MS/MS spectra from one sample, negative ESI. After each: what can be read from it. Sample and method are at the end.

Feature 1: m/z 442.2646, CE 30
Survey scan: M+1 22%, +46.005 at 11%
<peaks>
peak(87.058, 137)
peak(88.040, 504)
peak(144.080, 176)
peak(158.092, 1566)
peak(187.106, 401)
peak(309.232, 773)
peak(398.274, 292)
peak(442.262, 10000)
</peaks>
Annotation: Precursor loses CO2 to 398.274. Low-mass fragments fit 88.040 C3H6NO2-. Retention 4.3 min.

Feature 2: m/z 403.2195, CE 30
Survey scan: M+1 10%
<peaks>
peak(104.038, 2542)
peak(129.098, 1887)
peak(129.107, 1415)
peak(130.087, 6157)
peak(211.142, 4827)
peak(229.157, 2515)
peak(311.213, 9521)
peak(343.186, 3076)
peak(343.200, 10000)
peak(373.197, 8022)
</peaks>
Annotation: Best ion formula, uncertain: C17H31N4O7-. Retention 4.4 min.

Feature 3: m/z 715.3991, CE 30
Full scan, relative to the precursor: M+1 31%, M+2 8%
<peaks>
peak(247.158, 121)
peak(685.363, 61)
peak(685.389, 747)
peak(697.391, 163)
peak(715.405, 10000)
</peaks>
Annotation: Best ion formula, uncertain: C32H51N12O7-. (p = 0.56). Retention 4.4 min.
Peak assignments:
  247.158 = C15H21NO2-•
  685.389 = C31H49N12O6- (CH2O lost)
  697.391 = C32H49N12O6- (H2O lost)
  715.405 = C32H51N12O7- precursor

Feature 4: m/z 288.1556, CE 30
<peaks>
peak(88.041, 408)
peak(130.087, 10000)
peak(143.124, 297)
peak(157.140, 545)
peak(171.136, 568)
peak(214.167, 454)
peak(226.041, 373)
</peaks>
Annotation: Formula candidates: C12H22N3O5- (48% of fragment height). The spectrum may be mixed. Retention 4.4 min.

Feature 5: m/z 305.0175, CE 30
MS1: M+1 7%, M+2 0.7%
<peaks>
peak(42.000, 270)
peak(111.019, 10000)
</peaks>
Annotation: Best ion formula, uncertain: C7H13O11S-. This ion alone may not settle the call. Some main peaks are unassigned, so the spectrum may be mixed. Retention 4.4 min.

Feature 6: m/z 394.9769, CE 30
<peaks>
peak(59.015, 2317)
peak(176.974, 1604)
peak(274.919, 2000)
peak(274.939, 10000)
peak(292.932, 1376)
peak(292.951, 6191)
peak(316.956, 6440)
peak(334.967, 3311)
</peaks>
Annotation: Likely inorganic or metal-containing ion. (p = 0.80). Retention 4.5 min.

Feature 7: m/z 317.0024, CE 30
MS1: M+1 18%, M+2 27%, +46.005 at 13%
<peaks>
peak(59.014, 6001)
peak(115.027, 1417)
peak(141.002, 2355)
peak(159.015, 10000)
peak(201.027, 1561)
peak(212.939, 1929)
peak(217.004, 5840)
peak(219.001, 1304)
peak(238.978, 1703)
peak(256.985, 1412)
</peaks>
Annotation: Formula candidates: C9H9N4O5S2- (78% of fragment height). Low-mass fragments fit 59.014 C2H3O2-. Retention 4.5 min.

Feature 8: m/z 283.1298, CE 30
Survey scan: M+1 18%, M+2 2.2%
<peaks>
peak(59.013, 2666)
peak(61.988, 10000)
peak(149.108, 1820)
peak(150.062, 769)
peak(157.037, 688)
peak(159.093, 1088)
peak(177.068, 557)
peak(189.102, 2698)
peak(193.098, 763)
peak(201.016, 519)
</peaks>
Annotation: Formula candidates: C13H19N2O5- (56% of fragment height). If C13H19N2O5-: assigned ions: 193.098 C10H13N2O2-, 177.068 C9H9N2O2-, 159.093 C10H11N2-, 149.108 C9H13N2-, 59.013 C2H3O2-. Retention 4.5 min.

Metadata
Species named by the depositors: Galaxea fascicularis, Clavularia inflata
Instrument: ABI Sciex 6600 TripleTOF
Study design: Two symbiotic corals, the stony coral Galaxea fascicularis and the soft coral Clavularia inflata, were exposed to acute heat stress (33 °C for 72 h) or kept at 27 °C. Whole holobiont metabolomes were compared to identify lineage-specific thermal responses.
Preparation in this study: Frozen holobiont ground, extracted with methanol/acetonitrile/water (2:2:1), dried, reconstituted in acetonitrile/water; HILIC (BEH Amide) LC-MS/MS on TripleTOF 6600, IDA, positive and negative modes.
Time: 72 h
Method: HILIC, negative mode
Treatment: control (27 °C)
Material: whole coral holobiont
Project: Lineage-Specific Thermal Tolerance Mechanisms in Stony and Soft Corals: Insights from Photophysiology and Metabolomics
